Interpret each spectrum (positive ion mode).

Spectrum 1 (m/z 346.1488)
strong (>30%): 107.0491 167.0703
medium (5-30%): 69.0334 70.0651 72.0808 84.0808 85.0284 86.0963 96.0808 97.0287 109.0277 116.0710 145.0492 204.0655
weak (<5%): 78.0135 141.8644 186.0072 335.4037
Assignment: [M+NH4]+ of C15H20O8; a weak lead is Dihydromelilotoside, O=C(O)CCc1ccccc1OC1OC(CO)C(O)C(O)C1O or something close to it. A better scan would help confirm this. Estimated probability 0.51. Observed at 3.7 min.
Peak formulas, by exact mass: 69.0334: C4H5O+; 85.0284: C4H5O2+; 97.0287: C5H5O2+; 107.0491: C7H7O+; 109.0277: C6H5O2+; 145.0492: C6H9O4+; 167.0703: C9H11O3+

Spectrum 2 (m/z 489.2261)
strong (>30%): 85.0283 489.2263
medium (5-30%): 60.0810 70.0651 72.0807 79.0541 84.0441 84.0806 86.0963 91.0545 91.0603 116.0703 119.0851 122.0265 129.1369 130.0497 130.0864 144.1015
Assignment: Small ions: 130.0864 C6H12NO2+, 130.0497 C5H8NO3+, 119.0851 C9H11+, 116.0703 C5H10NO2+, 91.0545 C7H7+, 86.0963 C5H12N+, 85.0283 C4H5O2+, 84.0806 C5H10N+, 84.0441 C4H6NO+, 79.0541 C6H7+, 72.0807 C4H10N+, 70.0651 C4H8N+, 60.0810 C3H10N+. Often a marker: 86.0963 (leucine or isoleucine immonium), 85.0283 (the acylcarnitine marker), 84.0441 (glutamate or glutamine fragment); isomers are possible. Formula candidates: C22H37N2O8S+ (score 0.11, explains 88%). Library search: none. Observed at 3.8 min.

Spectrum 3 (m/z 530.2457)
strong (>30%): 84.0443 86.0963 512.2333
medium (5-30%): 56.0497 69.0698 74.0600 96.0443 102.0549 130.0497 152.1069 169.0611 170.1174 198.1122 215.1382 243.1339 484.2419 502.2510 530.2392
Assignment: Likely formula C22H35N5O10 ([M+H]+, ion C22H36N5O10+). Estimated probability 0.85. Observed at 3.8 min.
Peak formulas, by exact mass: 56.0497: C3H6N+; 69.0698: C5H9+; 74.0600: C3H8NO+; 84.0443: C4H6NO+; 86.0963: C5H12N+; 96.0443: C5H6NO+; 102.0549: C4H8NO2+; 130.0497: C5H8NO3+; 152.1069: C9H14NO+; 169.0611: C7H9N2O3+; 170.1174: C9H16NO2+; 198.1122: C10H16NO3+; 215.1382: C10H19N2O3+; 243.1339: C11H19N2O4+; 484.2419: C21H34N5O8+ (CH2O2 lost); 502.2510: C21H36N5O9+ (CO lost); 512.2333: C22H34N5O9+ (H2O lost); 530.2392: C22H36N5O10+ (precursor)
Possible structures for C22H35N5O10 [M+H]+ (probability): CCC(C)C1NC(=O)C(CCC(=O)O)NC(=O)C(C(C)O)NC(=O)CNC(=O)C(CCC(=O)O)NC1=O (in silico): 0.11; CCC(C)C1NC(=O)C(CCC(=O)O)NC(=O)C(CCC(=O)O)NC(=O)CNC(=O)C(C(C)O)NC1=O (in silico): 0.03; other: 0.86

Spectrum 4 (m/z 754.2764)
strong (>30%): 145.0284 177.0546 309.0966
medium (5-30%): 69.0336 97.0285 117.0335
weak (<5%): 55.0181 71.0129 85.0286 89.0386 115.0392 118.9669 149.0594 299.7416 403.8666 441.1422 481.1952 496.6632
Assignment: Formula candidates: C31H48NO20+ (score 0.86, explains 84%); C44H40N3O9+ (score 0.09, explains 87%). Assuming C31H48NO20+: fragment formulas: 309.0966 C15H17O7+, 177.0546 C10H9O3+, 145.0284 C9H5O2+, 117.0335 C8H5O+, 97.0285 C5H5O2+, 69.0336 C4H5O+. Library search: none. Observed at 3.9 min.

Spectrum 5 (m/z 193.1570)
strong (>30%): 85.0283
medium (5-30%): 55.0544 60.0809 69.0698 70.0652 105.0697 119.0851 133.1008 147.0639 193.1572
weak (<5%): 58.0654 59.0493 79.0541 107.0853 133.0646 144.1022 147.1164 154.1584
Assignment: Small ions: 133.1008 C10H13+, 119.0851 C9H11+, 105.0697 C8H9+, 69.0698 C5H9+, 55.0544 C4H7+. No confident formula. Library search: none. Observed at 4.0 min.

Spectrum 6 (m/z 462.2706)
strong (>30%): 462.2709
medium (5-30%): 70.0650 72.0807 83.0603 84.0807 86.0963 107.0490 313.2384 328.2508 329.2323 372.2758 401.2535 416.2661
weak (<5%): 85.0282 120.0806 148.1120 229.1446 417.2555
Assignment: Tentative composition C23H36N5O5+. Another ion of the same compound would help confirm this. Estimated probability 0.75. Observed at 4.0 min.
Peak formulas, by exact mass: 70.0650: C4H8N+; 72.0807: C4H10N+; 83.0603: C4H7N2+; 84.0807: C5H10N+; 85.0282: C4H5O2+; 86.0963: C5H12N+; 107.0490: C7H7O+; 120.0806: C8H10N+; 148.1120: C10H14N+; 229.1446: C13H17N4+; 372.2758: C21H34N5O+ (C2H2O4 lost); 401.2535: C22H33N4O3+ (CH3NO2 lost); 416.2661: C22H34N5O3+ (CH2O2 lost); 462.2709: C23H36N5O5+ (precursor)

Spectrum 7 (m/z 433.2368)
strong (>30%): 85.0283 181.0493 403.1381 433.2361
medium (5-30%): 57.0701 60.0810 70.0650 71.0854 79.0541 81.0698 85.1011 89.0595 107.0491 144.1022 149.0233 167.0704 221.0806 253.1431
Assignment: Small ions: 144.1022 C7H14NO2+, 107.0491 C7H7O+, 89.0595 C4H9O2+, 85.1011 C6H13+, 85.0283 C4H5O2+, 81.0698 C6H9+, 79.0541 C6H7+, 71.0854 C5H11+, 70.0650 C4H8N+, 60.0810 C3H10N+, 57.0701 C4H9+. Often a marker: 89.0595 (polyethylene glycol unit), 85.0283 (the acylcarnitine marker); isomers are possible. No confident formula. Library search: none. Observed at 4.0 min.

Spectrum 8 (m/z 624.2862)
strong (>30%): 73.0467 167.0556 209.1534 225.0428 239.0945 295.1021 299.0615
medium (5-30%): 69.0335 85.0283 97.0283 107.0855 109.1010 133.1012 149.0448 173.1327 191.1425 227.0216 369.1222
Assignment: Tentative composition C27H46NO15+. Estimated probability 0.60. Observed at 4.0 min.
Peak formulas, by exact mass: 69.0335: C4H5O+; 85.0283: C4H5O2+; 97.0283: C5H5O2+; 107.0855: C8H11+; 109.1010: C8H13+; 133.1012: C10H13+; 149.0448: C5H9O5+; 167.0556: C5H11O6+; 173.1327: C13H17+; 191.1425: C13H19O+; 209.1534: C13H21O2+; 225.0428: C13H7NO3+•; 239.0945: C15H13NO2+•; 295.1021: C11H19O9+; 299.0615: C9H15O11+

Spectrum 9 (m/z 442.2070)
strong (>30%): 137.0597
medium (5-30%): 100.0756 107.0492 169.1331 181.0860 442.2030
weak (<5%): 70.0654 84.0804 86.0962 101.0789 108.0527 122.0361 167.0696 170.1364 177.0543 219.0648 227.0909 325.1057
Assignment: Tentative composition C21H32NO9+. Estimated probability 0.79. Observed at 4.2 min.
Peak formulas, by exact mass: 107.0492: C7H7O+; 137.0597: C8H9O2+; 181.0860: C10H13O3+; 219.0648: C12H11O4+; 442.2030: C21H32NO9+ (precursor)

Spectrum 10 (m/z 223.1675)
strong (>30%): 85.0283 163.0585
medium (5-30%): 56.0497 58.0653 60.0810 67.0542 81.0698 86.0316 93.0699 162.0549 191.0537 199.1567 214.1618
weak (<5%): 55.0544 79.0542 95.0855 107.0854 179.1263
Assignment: Small ions: 93.0699 C7H9+, 85.0283 C4H5O2+, 81.0698 C6H9+, 67.0542 C5H7+, 60.0810 C3H10N+, 58.0653 C3H8N+. Often a marker: 85.0283 (the acylcarnitine marker); isomers are possible. No confident formula. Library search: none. Observed at 4.2 min.

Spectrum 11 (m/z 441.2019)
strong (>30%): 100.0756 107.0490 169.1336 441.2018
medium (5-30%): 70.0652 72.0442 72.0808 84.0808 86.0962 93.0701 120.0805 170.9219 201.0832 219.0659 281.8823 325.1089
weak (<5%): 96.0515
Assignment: Tentative composition C24H29N2O6+. This spectrum alone may not be enough to confirm it. Estimated probability 0.53. Observed at 4.2 min.
Peak formulas, by exact mass: 70.0652: C4H8N+; 72.0442: C3H6NO+; 72.0808: C4H10N+; 84.0808: C5H10N+; 86.0962: C5H12N+; 93.0701: C7H9+; 100.0756: C5H10NO+; 107.0490: C7H7O+; 120.0805: C8H10N+; 169.1336: C9H17N2O+; 219.0659: C12H11O4+; 325.1089: C22H15NO2+•; 441.2018: C24H29N2O6+ (precursor)
Possible structures for C24H28N2O6 [M+H]+ (probability): Diferuloyl putrescine, COc1cc(C=CC(=O)NCCCCNC(=O)C=Cc2ccc(O)c(OC)c2)ccc1O: 0.43; other: 0.57

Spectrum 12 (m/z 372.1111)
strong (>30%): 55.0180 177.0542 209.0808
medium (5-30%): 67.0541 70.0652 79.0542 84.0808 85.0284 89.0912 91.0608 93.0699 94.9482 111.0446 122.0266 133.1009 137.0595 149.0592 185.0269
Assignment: Likely formula C16H21NO7S ([M+H]+, ion C16H22NO7S+). Estimated probability 0.78. Observed at 4.3 min.
Peak formulas, by exact mass: 55.0180: C3H3O+; 67.0541: C5H7+; 70.0652: C4H8N+; 79.0542: C6H7+; 84.0808: C5H10N+; 85.0284: C4H5O2+; 93.0699: C7H9+; 111.0446: C6H7O2+; 122.0266: C3H8NO2S+; 133.1009: C10H13+; 137.0595: C8H9O2+; 149.0592: C9H9O2+; 177.0542: C10H9O3+; 185.0269: C8H9O3S+; 209.0808: C11H13O4+

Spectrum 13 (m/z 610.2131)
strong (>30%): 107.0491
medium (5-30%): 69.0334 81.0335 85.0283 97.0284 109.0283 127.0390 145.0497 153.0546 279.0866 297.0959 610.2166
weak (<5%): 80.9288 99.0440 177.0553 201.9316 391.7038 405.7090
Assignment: Tentative composition C28H36NO14+. Estimated probability 0.70. Observed at 4.3 min.
Peak formulas, by exact mass: 69.0334: C4H5O+; 81.0335: C5H5O+; 85.0283: C4H5O2+; 97.0284: C5H5O2+; 107.0491: C7H7O+; 109.0283: C6H5O2+; 127.0390: C6H7O3+; 145.0497: C6H9O4+; 153.0546: C8H9O3+; 279.0866: C14H15O6+; 297.0959: C14H17O7+; 610.2166: C28H36NO14+ (precursor)

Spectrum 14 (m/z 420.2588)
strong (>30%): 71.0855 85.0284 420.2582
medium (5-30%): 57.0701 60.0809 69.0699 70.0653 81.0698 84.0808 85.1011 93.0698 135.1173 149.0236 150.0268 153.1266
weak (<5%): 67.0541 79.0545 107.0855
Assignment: Tentative composition C20H38NO8+. Estimated probability 0.56. Observed at 4.4 min.
Peak formulas, by exact mass: 57.0701: C4H9+; 60.0809: C3H10N+; 67.0541: C5H7+; 69.0699: C5H9+; 70.0653: C4H8N+; 71.0855: C5H11+; 79.0545: C6H7+; 81.0698: C6H9+; 84.0808: C5H10N+; 85.0284: C4H5O2+; 85.1011: C6H13+; 93.0698: C7H9+; 107.0855: C8H11+; 135.1173: C10H15+; 149.0236: C8H5O3+; 153.1266: C10H17O+; 420.2582: C20H38NO8+ (precursor)

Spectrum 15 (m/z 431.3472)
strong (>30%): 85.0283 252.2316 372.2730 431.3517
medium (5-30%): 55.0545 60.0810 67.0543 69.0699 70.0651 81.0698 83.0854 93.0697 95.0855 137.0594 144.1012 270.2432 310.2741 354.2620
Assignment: Mass differences fit C3H9N to 372.2730. Formula candidates: C23H47N2O5+ (score 0.62, explains 95%). Assuming C23H47N2O5+: assigned ions: 372.2730 C20H38NO5+, 310.2741 C19H36NO2+, 270.2432 C16H32NO2+, 252.2316 C16H30NO+, 144.1012 C7H14NO2+, 137.0594 C8H9O2+, 95.0855 C7H11+, 93.0697 C7H9+, 85.0283 C4H5O2+, 83.0854 C6H11+, 81.0698 C6H9+, 70.0651 C4H8N+, 69.0699 C5H9+, 67.0543 C5H7+, 60.0810 C3H10N+, 55.0545 C4H7+. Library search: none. Observed at 4.5 min.

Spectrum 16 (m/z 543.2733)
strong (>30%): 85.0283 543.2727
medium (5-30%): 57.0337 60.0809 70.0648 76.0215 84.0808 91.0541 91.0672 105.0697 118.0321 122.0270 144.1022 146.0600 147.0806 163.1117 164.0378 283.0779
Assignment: Formula candidates: C26H43N2O8S+ (score 0.60, explains 95%). Assuming C26H43N2O8S+: fragment formulas: 283.0779 C17H15O2S+, 164.0378 C5H10NO3S+, 163.1117 C11H15O+, 147.0806 C10H11O+, 146.0600 C9H8NO+, 144.1022 C7H14NO2+, 122.0270 C3H8NO2S+, 118.0321 C4H8NOS+, 105.0697 C8H9+, 91.0541 C7H7+, 85.0283 C4H5O2+, 84.0808 C5H10N+, 76.0215 C2H6NS+, 70.0648 C4H8N+, 60.0809 C3H10N+, 57.0337 C3H5O+. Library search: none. Observed at 4.5 min.

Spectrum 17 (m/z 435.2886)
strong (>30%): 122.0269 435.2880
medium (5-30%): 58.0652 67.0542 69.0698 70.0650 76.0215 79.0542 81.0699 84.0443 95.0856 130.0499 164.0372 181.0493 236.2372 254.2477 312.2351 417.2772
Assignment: Mass differences fit H2O to 417.2772. Small ions: 130.0499 C5H8NO3+, 95.0856 C7H11+, 84.0443 C4H6NO+, 81.0699 C6H9+, 79.0542 C6H7+, 70.0650 C4H8N+, 69.0698 C5H9+, 67.0542 C5H7+, 58.0652 C3H8N+. Often a marker: 84.0443 (glutamate or glutamine fragment), 70.0650 (proline immonium); isomers are possible. Formula candidates: C21H43N2O5S+ (score 0.43, explains 96%). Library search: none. Observed at 4.7 min.

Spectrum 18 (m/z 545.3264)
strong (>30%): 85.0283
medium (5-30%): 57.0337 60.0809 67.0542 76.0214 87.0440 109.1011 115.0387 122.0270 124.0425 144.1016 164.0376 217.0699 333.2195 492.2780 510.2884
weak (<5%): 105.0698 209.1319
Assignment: Tentative composition C27H49N2O7S+. Estimated probability 0.65. Observed at 5.0 min.
Peak formulas, by exact mass: 57.0337: C3H5O+; 60.0809: C3H10N+; 67.0542: C5H7+; 76.0214: C2H6NS+; 85.0283: C4H5O2+; 87.0440: C4H7O2+; 105.0698: C8H9+; 109.1011: C8H13+; 115.0387: C5H7O3+; 122.0270: C3H8NO2S+; 124.0425: C3H10NO2S+; 144.1016: C7H14NO2+; 164.0376: C5H10NO3S+; 217.0699: C9H13O6+; 333.2195: C16H33N2O3S+; 492.2780: C27H42NO5S+ (2 H2O + NH3 lost); 510.2884: C27H44NO6S+ (H2O + NH3 lost)

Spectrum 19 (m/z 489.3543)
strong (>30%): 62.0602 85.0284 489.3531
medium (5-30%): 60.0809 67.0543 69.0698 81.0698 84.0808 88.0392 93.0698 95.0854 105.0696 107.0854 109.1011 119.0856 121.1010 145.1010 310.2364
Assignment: Small ions: 145.1010 C11H13+, 121.1010 C9H13+, 119.0856 C9H11+, 109.1011 C8H13+, 107.0854 C8H11+, 105.0696 C8H9+, 95.0854 C7H11+, 93.0698 C7H9+, 88.0392 C3H6NO2+, 85.0284 C4H5O2+, 84.0808 C5H10N+, 81.0698 C6H9+, 69.0698 C5H9+, 67.0543 C5H7+, 62.0602 C2H8NO+, 60.0809 C3H10N+. Often a marker: 85.0284 (the acylcarnitine marker), 84.0808 (lysine or pipecolate immonium); isomers are possible. Formula candidates: C25H49N2O7+ (score 0.20, explains 96%). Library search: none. Observed at 5.1 min.

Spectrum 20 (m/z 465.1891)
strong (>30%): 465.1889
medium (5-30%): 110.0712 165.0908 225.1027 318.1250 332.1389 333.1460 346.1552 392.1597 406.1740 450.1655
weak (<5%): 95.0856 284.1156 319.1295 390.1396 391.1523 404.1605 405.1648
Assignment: Mass differences fit C5H8O4 to 333.1460. Small ions: 110.0712 C5H8N3+, 95.0856 C7H11+. Often a marker: 110.0712 (histidine immonium); isomers are possible. No confident formula. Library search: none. Observed at 5.4 min.

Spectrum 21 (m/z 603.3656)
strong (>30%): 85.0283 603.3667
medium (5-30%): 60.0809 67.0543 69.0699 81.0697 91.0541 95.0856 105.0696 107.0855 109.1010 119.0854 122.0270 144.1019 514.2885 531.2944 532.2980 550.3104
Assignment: Small ions: 144.1019 C7H14NO2+, 119.0854 C9H11+, 109.1010 C8H13+, 107.0855 C8H11+, 105.0696 C8H9+, 95.0856 C7H11+, 91.0541 C7H7+, 85.0283 C4H5O2+, 81.0697 C6H9+, 69.0699 C5H9+, 67.0543 C5H7+, 60.0809 C3H10N+. Often a marker: 85.0283 (the acylcarnitine marker); isomers are possible. No confident formula. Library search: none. Observed at 5.4 min.

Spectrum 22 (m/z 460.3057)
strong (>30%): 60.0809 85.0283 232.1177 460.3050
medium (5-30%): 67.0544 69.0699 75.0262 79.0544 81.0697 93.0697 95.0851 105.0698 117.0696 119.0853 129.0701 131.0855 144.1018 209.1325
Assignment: Formula candidates: C27H42NO5+ (score 0.89, explains 92%). Assuming C27H42NO5+: assigned ions: 232.1177 C10H18NO5+, 209.1325 C16H17+, 144.1018 C7H14NO2+, 131.0855 C10H11+, 129.0701 C10H9+, 119.0853 C9H11+, 117.0696 C9H9+, 105.0698 C8H9+, 95.0851 C7H11+, 93.0697 C7H9+, 85.0283 C4H5O2+, 81.0697 C6H9+, 79.0544 C6H7+, 69.0699 C5H9+, 67.0544 C5H7+, 60.0809 C3H10N+. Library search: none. Observed at 6.3 min.

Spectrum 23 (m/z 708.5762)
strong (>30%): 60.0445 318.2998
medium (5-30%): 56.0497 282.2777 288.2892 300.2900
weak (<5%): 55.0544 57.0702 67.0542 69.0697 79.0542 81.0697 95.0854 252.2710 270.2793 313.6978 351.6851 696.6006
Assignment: Tentative composition C42H78NO7+. Estimated probability 0.62. Observed at 6.5 min.
Peak formulas, by exact mass: 56.0497: C3H6N+; 60.0445: C2H6NO+; 95.0854: C7H11+; 270.2793: C17H36NO+; 282.2777: C18H36NO+; 288.2892: C17H38NO2+; 300.2900: C18H38NO2+; 318.2998: C18H40NO3+
Possible structures for C42H77NO7 [M+H]+ (probability): CCCCCCCCCCCCCCC(O)C(O)C(CO)NC(=O)CCC(C)C1CCC2C3C(O)CC4CC(O)CCC4(C)C3CC(O)C12C (in silico): 0.11; CCCCCCCCCCCCCCC(O)C(O)C(CO)NC(=O)CCC(C)C1CCC2C3C(O)C(O)C4CC(O)CCC4(C)C3CCC12C (in silico): 0.05; other: 0.84

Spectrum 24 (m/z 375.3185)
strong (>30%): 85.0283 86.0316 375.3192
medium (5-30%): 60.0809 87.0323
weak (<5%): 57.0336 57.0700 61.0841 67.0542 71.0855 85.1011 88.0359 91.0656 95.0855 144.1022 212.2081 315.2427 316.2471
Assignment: Small ions: 85.0283 C4H5O2+, 60.0809 C3H10N+. Often a marker: 85.0283 (the acylcarnitine marker); isomers are possible. No confident formula. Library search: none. Observed at 6.6 min.

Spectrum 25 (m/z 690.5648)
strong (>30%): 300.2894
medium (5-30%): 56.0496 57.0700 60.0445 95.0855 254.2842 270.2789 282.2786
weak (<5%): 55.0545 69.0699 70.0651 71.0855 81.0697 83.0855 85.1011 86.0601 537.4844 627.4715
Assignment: Formula candidates: C42H76NO6+ (score 0.62, explains 92%). Assuming C42H76NO6+: main product ions: 300.2894 C18H38NO2+, 282.2786 C18H36NO+, 270.2789 C17H36NO+, 254.2842 C17H36N+, 95.0855 C7H11+, 83.0855 C6H11+, 81.0697 C6H9+, 71.0855 C5H11+, 69.0699 C5H9+, 57.0700 C4H9+. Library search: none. Observed at 6.8 min.

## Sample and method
Species: Mus musculus
MS platform: Q Exactive
Study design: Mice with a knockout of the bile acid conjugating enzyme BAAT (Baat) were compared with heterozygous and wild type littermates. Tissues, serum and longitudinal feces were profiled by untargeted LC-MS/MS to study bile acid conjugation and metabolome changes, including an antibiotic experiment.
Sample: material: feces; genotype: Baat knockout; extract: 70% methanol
Project: BAAT knockout mouse metabolome
Tags: Mouse, bile acid, BAAT
Accession: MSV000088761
